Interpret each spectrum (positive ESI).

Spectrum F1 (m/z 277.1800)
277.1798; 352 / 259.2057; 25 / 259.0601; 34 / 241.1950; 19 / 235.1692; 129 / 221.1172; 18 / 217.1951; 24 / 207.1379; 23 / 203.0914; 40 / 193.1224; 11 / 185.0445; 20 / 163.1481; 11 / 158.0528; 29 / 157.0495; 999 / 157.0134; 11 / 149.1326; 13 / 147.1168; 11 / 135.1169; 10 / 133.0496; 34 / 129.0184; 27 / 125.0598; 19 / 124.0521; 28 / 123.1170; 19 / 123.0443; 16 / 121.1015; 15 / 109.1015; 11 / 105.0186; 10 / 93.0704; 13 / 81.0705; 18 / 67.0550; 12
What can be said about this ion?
Best ion formula, uncertain: C17H25O3+. The call may need more than this one scan. Some main peaks are unassigned, so the spectrum may be mixed. Retention time: 48.9 min.

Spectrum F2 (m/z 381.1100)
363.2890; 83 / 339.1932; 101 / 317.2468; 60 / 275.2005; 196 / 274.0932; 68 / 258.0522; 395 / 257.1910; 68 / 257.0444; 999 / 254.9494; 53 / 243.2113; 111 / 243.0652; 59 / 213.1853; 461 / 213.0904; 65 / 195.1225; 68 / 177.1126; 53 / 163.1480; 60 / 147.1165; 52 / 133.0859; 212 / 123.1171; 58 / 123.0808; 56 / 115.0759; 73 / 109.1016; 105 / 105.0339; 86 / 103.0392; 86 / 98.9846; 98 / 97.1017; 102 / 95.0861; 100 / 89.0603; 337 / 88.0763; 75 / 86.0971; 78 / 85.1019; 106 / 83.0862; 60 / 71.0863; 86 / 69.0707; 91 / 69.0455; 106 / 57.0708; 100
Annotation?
Small ions: 163.1480 C12H19+, 123.1171 C9H15+, 123.0808 C8H11O+, 115.0759 C6H11O2+, 109.1016 C8H13+, 103.0392 C4H7O3+, 97.1017 C7H13+, 95.0861 C7H11+, 89.0603 C4H9O2+, 88.0763 C4H10NO+, 86.0971 C5H12N+, 85.1019 C6H13+, 83.0862 C6H11+, 71.0863 C5H11+, 69.0707 C5H9+, 69.0455 C3H5N2+, 57.0708 C4H9+. Often a marker: 89.0603 (polyethylene glycol unit); isomers are possible. Formula: undetermined. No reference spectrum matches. Retention time: 48.9 min.

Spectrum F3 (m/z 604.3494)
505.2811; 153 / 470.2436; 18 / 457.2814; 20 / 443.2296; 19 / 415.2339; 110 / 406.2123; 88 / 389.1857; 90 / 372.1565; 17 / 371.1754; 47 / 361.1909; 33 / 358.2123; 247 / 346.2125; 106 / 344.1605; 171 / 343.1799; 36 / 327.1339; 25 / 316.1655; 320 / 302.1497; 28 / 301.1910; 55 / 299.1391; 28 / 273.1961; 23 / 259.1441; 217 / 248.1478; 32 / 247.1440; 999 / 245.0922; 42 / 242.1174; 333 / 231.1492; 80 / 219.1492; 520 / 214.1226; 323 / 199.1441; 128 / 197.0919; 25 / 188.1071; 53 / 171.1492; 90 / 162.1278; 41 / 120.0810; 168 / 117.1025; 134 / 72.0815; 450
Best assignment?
Tentatively Nidulanin A, C=CC(C)(C)Nc1ccccc1C(=O)CC1NC(=O)C(C(C)C)NC(=O)C(C(C)C)NC(=O)C(Cc2ccccc2)NC1=O or a related isomer (C34H45N5O5, [M+H]+). Class: Carboxylic acids and derivatives. Estimated probability 0.57. Retention time: 49.1 min.
Structure candidates for C34H45N5O5 [M+H]+, most likely first: 57% Nidulanin A, C=CC(C)(C)Nc1ccccc1C(=O)CC1NC(=O)C(C(C)C)NC(=O)C(C(C)C)NC(=O)C(Cc2ccccc2)NC1=O; 5% C=CC(C)(C)Nc1ccccc1C(=O)CC1NC(=O)C(Cc2ccccc2)NC(=O)C(C(C)C)NC(=O)C(C(C)C)NC1=O; 38% other
Peaks: 72.0815: C4H10N+; 117.1025: C5H13N2O+; 120.0810: C8H10N+; 162.1278: C11H16N+; 171.1492: C9H19N2O+; 188.1071: C12H14NO+; 199.1441: C10H19N2O2+; 214.1226: C14H16NO+; 219.1492: C13H19N2O+; 231.1492: C14H19N2O+; 242.1174: C15H16NO2+; 245.0922: C13H13N2O3+; 247.1440: C14H19N2O2+; 259.1441: C15H19N2O2+; 301.1910: C18H25N2O2+; 316.1655: C17H22N3O3+; 344.1605: C18H22N3O4+; 346.2125: C19H28N3O3+; 358.2123: C20H28N3O3+; 406.2123: C24H28N3O3+ (loss of C10H18N2O2); 415.2339: C22H31N4O4+ (loss of C12H15NO); 505.2811: C29H37N4O4+ (loss of C5H9NO)

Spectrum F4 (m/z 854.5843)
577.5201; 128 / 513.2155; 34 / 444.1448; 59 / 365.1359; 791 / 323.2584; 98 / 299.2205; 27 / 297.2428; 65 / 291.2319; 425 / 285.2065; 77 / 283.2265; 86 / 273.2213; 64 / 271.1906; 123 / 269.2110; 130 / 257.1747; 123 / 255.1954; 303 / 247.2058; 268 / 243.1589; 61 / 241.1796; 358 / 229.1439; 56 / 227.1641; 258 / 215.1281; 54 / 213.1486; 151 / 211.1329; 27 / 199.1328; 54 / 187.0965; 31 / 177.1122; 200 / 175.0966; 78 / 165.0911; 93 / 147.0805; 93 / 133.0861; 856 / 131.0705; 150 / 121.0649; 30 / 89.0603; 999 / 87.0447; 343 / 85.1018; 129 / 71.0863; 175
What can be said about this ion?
Likely formula C43H80O15 ([M+NH4]+, ion C43H84NO15+). Class: Phenol ethers. Estimated probability 0.75. Retention time: 49.1 min.
Structure candidates for C43H80O15 [M+NH4]+, most likely first: 44% CCCCCCCCCc1ccc(OCCOCCOCCOCCOCCOCCOCCOCCOCCOCCOCCOCCOCCOCCO)cc1; 56% other
Peaks: 71.0863: C5H11+; 85.1018: C6H13+; 87.0447: C4H7O2+; 89.0603: C4H9O2+; 131.0705: C6H11O3+; 133.0861: C6H13O3+; 147.0805: C10H11O+; 165.0911: C10H13O2+; 175.0966: C8H15O4+; 177.1122: C8H17O4+; 199.1328: C11H19O3+; 213.1486: C12H21O3+; 215.1281: C11H19O4+; 227.1641: C13H23O3+; 229.1439: C12H21O4+; 241.1796: C14H25O3+; 243.1589: C13H23O4+; 247.2058: C17H27O+; 255.1954: C15H27O3+; 257.1747: C14H25O4+; 269.2110: C16H29O3+; 271.1906: C15H27O4+; 273.2213: C19H29O+; 283.2265: C17H31O3+; 285.2065: C16H29O4+; 291.2319: C19H31O2+; 297.2428: C18H33O3+; 323.2584: C20H35O3+; 577.5201: C37H69O4+

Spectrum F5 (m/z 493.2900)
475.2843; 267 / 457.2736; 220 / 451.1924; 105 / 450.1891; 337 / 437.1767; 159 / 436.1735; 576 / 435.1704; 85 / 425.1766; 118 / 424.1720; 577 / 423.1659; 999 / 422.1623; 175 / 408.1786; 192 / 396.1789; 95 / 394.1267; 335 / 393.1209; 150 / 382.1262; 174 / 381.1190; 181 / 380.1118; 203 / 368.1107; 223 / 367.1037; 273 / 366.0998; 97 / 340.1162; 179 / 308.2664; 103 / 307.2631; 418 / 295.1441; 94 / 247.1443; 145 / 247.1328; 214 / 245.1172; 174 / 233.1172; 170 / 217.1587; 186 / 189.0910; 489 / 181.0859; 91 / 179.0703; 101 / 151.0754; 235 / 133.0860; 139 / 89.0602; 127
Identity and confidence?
Small ions: 89.0602 C4H9O2+. Formula: undetermined. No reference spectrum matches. Retention time: 49.1 min.

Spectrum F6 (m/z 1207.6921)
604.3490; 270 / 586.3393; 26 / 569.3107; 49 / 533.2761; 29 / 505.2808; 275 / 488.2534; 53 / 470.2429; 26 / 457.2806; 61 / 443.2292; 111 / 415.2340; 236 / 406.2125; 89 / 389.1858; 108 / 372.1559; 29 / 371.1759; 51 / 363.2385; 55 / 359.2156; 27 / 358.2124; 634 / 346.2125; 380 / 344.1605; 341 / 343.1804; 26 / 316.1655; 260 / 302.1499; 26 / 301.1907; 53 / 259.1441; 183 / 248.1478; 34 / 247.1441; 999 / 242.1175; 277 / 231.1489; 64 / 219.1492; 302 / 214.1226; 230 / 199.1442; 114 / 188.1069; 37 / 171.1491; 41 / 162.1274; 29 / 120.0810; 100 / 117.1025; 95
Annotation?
Tentatively Nidulanin A, C=CC(C)(C)Nc1ccccc1C(=O)CC1NC(=O)C(C(C)C)NC(=O)C(C(C)C)NC(=O)C(Cc2ccccc2)NC1=O or a related isomer (C34H45N5O5, [2M+H]+). This ion alone may not settle the call. Estimated probability 0.52. Retention time: 49.0 min.
Peaks: 117.1025: C5H13N2O+; 120.0810: C8H10N+; 171.1491: C9H19N2O+; 199.1442: C10H19N2O2+; 214.1226: C14H16NO+; 219.1492: C13H19N2O+; 242.1175: C15H16NO2+; 247.1441: C14H19N2O2+; 259.1441: C15H19N2O2+; 316.1655: C17H22N3O3+; 344.1605: C18H22N3O4+

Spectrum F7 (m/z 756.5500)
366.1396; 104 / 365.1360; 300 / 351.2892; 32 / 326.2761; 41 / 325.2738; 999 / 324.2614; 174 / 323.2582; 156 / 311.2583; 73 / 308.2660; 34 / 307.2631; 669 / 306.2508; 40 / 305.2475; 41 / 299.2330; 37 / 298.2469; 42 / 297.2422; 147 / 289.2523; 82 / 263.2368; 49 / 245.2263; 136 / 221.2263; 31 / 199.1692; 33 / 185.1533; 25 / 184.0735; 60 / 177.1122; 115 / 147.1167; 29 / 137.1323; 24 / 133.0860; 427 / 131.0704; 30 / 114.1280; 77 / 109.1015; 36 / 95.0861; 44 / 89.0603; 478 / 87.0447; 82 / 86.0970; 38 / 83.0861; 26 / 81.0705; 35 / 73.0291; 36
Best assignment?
Small ions: 114.1280 C7H16N+, 89.0603 C4H9O2+, 87.0447 C4H7O2+. Often a marker: 89.0603 (polyethylene glycol unit); isomers are possible. Formula: undetermined. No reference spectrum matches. Retention time: 49.3 min.

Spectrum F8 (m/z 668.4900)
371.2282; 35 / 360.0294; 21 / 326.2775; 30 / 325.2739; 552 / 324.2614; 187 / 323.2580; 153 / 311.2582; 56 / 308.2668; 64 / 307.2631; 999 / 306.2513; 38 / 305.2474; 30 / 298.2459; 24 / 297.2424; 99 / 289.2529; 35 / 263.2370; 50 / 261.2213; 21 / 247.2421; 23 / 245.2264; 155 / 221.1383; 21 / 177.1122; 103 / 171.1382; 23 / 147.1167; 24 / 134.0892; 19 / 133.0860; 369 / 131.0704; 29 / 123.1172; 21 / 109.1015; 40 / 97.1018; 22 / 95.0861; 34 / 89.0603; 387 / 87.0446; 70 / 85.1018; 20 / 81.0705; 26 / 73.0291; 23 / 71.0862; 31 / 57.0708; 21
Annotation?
Small ions: 89.0603 C4H9O2+, 87.0446 C4H7O2+. Often a marker: 89.0603 (polyethylene glycol unit); isomers are possible. Formula: undetermined. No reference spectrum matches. Retention time: 49.2 min.

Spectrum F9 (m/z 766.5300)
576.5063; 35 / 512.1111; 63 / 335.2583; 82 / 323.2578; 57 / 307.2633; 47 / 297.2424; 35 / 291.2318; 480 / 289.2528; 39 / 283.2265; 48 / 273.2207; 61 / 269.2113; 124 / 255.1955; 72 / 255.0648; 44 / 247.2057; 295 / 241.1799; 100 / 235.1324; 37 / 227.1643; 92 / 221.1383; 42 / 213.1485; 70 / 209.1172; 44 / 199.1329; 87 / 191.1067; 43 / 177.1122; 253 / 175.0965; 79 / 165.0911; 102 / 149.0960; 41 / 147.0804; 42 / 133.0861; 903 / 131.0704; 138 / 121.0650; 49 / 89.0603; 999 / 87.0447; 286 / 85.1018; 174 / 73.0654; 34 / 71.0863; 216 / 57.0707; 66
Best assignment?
Tentatively CCCCCCCCCc1ccc(OCCOCCOCCOCCOCCOCCOCCOCCOCCOCCOCCOCCO)cc1 or a related isomer (C39H72O13, [M+NH4]+). Estimated probability 0.52. Retention time: 49.2 min.
Structure candidates for C39H72O13 [M+NH4]+, most likely first: 33% CCCCCCCCCc1ccc(OCCOCCOCCOCCOCCOCCOCCOCCOCCOCCOCCOCCO)cc1; 4% CCCCCCC(C)(C)c1ccc(OCCOCCOCCOCCOCCOCCOCCOCCOCCOCCOCCOCCO)cc1; 63% other
Peaks: 57.0707: C4H9+; 71.0863: C5H11+; 85.1018: C6H13+; 87.0447: C4H7O2+; 89.0603: C4H9O2+; 121.0650: C8H9O+; 131.0704: C6H11O3+; 133.0861: C6H13O3+; 147.0804: C10H11O+; 149.0960: C10H13O+; 165.0911: C10H13O2+; 175.0965: C8H15O4+; 177.1122: C8H17O4+; 191.1067: C12H15O2+; 199.1329: C11H19O3+; 209.1172: C12H17O3+; 213.1485: C12H21O3+; 221.1383: C10H21O5+; 227.1643: C13H23O3+; 241.1799: C14H25O3+; 247.2057: C17H27O+; 255.1955: C15H27O3+; 269.2113: C16H29O3+; 283.2265: C17H31O3+; 291.2318: C19H31O2+; 307.2633: C20H35O2+; 323.2578: C20H35O3+; 335.2583: C21H35O3+

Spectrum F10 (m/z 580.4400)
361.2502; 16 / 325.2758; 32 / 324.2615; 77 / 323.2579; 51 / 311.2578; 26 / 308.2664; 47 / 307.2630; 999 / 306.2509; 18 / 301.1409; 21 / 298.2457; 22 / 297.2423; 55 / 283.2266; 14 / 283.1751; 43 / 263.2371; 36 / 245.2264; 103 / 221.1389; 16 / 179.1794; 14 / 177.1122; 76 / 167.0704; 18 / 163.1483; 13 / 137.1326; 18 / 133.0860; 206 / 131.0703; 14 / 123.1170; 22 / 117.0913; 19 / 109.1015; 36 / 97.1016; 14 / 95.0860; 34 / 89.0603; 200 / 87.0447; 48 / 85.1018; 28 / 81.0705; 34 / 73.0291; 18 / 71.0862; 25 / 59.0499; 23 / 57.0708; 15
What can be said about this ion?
Likely formula C30H58O9 ([M+NH4]+, ion C30H62NO9+). Estimated probability 0.75. Retention time: 48.9 min.
Structure candidates for C30H58O9 [M+NH4]+, most likely first: 14% CCCCCCC(O)CC=CCCCCCCCC(=O)OCCOCCOCCOCCOCCOCCO (in silico); 86% other
Peaks: 87.0447: C4H7O2+; 89.0603: C4H9O2+; 133.0860: C6H13O3+; 177.1122: C8H17O4+; 245.2264: C18H29+; 283.1751: C12H27O7+; 297.2423: C18H33O3+; 307.2630: C20H35O2+

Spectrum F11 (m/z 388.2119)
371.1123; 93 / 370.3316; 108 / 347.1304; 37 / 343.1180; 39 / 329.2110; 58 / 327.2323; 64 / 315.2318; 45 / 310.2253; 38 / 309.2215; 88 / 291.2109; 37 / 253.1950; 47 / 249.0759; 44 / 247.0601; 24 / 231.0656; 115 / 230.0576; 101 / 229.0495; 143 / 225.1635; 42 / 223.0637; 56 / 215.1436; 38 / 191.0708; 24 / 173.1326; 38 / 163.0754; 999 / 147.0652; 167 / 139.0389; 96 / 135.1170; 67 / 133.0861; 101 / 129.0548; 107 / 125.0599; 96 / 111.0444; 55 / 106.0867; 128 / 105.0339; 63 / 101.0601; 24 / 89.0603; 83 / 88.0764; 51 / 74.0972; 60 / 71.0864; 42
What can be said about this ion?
Likely formula C22H29NO5 ([M+H]+, ion C22H30NO5+). Estimated probability 0.79. Retention time: 49.0 min.
Peaks: 71.0864: C5H11+; 74.0972: C4H12N+; 88.0764: C4H10NO+; 105.0339: C7H5O+; 106.0867: C4H12NO2+; 111.0444: C6H7O2+; 125.0599: C7H9O2+; 129.0548: C6H9O3+; 135.1170: C10H15+; 139.0389: C7H7O3+; 147.0652: C6H11O4+; 163.0754: C10H11O2+; 225.1635: C17H21+ (loss of C5H9NO5); 229.0495: C13H9O4+ (loss of C9H21NO); 230.0576: C13H10O4+•; 231.0656: C13H11O4+ (loss of C9H19NO); 249.0759: C13H13O5+ (loss of C9H17N); 253.1950: C19H25+ (loss of C3H5NO5); 329.2110: C21H29O3+ (loss of CHNO2)

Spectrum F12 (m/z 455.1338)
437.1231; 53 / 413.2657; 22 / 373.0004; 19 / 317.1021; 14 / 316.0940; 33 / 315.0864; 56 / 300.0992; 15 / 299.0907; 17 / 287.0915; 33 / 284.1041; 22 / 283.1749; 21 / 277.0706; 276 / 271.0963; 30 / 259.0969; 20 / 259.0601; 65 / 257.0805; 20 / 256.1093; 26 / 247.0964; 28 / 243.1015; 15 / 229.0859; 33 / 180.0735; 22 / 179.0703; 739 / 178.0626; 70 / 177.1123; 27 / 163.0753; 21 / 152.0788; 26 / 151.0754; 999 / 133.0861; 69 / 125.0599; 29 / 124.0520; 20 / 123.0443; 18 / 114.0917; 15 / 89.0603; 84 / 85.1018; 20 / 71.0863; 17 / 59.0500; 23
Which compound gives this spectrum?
Likely formula C24H22O9 ([M+H]+, ion C24H23O9+). Estimated probability 0.77. Retention time: 49.0 min.
Peaks: 89.0603: C4H9O2+; 133.0861: C6H13O3+; 151.0754: C9H11O2+; 179.0703: C10H11O3+; 259.0601: C14H11O5+ (loss of C10H12O4); 277.0706: C14H13O6+ (loss of C10H10O3); 315.0864: C17H15O6+ (loss of C7H8O3); 437.1231: C24H21O8+ (loss of H2O)

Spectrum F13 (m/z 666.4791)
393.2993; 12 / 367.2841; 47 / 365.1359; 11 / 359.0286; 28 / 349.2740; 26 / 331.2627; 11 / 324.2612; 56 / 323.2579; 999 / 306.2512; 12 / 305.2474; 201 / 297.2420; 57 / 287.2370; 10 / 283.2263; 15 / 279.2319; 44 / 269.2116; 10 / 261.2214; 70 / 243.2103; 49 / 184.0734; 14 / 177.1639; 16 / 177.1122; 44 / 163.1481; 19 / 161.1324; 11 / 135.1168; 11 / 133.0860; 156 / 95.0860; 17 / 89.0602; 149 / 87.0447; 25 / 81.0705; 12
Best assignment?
Best ion formula, uncertain: C34H68NO11+. Estimated probability 0.74. Retention time: 49.2 min.
Structure candidates for C34H64O11 [M+NH4]+, most likely first: 7% O=CCCCCCCCC=CCCCCCCCC(=O)OCCOCCOCCOCCOCCOCCOCCOCCO (in silico); 4% CCCCCC1OC1CC=CCCCCCCCC(=O)OCCOCCOCCOCCOCCOCCOCCOCCO (in silico); 89% other
Peaks: 89.0602: C4H9O2+; 133.0860: C6H13O3+; 177.1122: C8H17O4+; 261.2214: C18H29O+; 279.2319: C18H31O2+; 297.2420: C18H33O3+; 305.2474: C20H33O2+; 323.2579: C20H35O3+

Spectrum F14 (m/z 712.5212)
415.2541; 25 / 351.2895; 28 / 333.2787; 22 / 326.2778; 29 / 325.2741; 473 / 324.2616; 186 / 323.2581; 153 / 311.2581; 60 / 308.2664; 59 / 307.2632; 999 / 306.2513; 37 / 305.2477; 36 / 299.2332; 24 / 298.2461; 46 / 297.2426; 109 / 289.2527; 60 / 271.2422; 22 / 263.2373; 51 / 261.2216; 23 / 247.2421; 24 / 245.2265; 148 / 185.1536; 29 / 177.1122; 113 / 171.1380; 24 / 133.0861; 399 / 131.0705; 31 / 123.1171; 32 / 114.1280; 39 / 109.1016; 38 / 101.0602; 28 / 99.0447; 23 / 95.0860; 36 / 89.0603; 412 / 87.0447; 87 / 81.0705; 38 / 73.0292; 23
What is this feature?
Likely formula C36H70O12 ([M+NH4]+, ion C36H74NO12+). Class: Fatty Acyls. Estimated probability 0.81. Retention time: 48.9 min.
Structure candidates for C36H70O12 [M+NH4]+, most likely first: 10% CCCCCCC(O)CC=CCCCCCCCC(=O)OCCOCCOCCOCCOCCOCCOCCOCCOCCO (in silico); 90% other
Peaks: 87.0447: C4H7O2+; 89.0603: C4H9O2+; 133.0861: C6H13O3+; 177.1122: C8H17O4+; 245.2265: C18H29+; 263.2373: C18H31O+; 289.2527: C20H33O+; 297.2426: C18H33O3+; 307.2632: C20H35O2+; 311.2581: C19H35O3+; 323.2581: C20H35O3+; 325.2741: C20H37O3+

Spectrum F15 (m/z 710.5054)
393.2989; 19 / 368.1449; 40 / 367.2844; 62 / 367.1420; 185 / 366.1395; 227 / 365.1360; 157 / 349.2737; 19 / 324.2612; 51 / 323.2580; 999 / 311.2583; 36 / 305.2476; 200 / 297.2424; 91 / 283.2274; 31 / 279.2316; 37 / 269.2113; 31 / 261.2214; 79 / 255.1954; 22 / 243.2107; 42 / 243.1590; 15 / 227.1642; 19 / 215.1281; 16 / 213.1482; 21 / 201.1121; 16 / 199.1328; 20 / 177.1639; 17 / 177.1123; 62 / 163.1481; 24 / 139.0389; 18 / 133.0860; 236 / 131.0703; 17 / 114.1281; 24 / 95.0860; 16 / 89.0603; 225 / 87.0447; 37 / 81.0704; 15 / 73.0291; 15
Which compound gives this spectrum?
Best ion formula, uncertain: C36H72NO12+. Estimated probability 0.79. Retention time: 49.2 min.
Peaks: 89.0603: C4H9O2+; 133.0860: C6H13O3+; 177.1123: C8H17O4+; 243.2107: C18H27+; 261.2214: C18H29O+; 297.2424: C18H33O3+; 305.2476: C20H33O2+; 323.2580: C20H35O3+; 366.1395: C14H24NO10+; 367.2844: C22H39O4+

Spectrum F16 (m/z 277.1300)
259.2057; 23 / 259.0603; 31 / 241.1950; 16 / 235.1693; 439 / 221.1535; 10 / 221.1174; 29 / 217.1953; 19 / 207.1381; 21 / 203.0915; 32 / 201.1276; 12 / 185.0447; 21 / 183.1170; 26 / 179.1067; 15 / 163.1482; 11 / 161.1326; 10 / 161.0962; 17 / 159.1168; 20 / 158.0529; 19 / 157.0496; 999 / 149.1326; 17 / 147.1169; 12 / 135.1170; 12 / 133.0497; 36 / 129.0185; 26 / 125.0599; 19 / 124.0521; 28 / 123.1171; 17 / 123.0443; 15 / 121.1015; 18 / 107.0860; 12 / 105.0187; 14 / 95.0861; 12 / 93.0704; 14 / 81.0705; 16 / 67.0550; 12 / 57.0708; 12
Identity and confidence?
[M+H]+ of C12H20O7; probably Triethyl citrate, CCOC(=O)CC(O)(CC(=O)OCC)C(=O)OCC or a near isomer. Estimated probability 0.90. Retention time: 49.1 min.
Structure candidates for C12H20O7 [M+H]+, most likely first: 46% Triethyl citrate, CCOC(=O)CC(O)(CC(=O)OCC)C(=O)OCC; 5% 2,5-diethoxy-3-ethoxycarbonyl-5-oxopentanoic acid, CCOC(=O)CC(C(=O)OCC)C(OCC)C(=O)O; 3% CCOC(=O)C1OC(C)(OCC)OC1C(=O)OCC; 46% other
Peaks: 157.0496: C7H9O4+ (loss of C5H12O3)

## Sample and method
Organism or sample type: Aspergillus nidulans
MS platform: Q Exactive
Preparation in this study: Organic solvent extracts of fungal cultures analysed by LC-MS/MS on a Q Exactive.
Genotype: rpdA knockdown
Strain: FGSC A4
Extract: organic solvent extract
Dataset: Effect of HDAC inhibition on metabolome of Aspergillus nidulans and discovery of many aspercryptins
Keywords: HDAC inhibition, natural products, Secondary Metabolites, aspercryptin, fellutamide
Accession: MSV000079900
